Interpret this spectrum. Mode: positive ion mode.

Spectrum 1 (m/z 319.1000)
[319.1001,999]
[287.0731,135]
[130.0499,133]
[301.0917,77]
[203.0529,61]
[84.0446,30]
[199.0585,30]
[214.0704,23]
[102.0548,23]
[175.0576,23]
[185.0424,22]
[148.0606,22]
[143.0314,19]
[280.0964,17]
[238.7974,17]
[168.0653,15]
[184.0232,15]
Composition C11H20NaO9+; not identified further. A better scan would help confirm this. RT = 67 s

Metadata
Organism: Fusarium culmorum
Acquired on: Q-Exactive
Preparation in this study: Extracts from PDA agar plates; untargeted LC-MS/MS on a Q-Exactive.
Treatment: monoculture
Medium: PDA agar
Title: Fusarium - Serratia Interaction
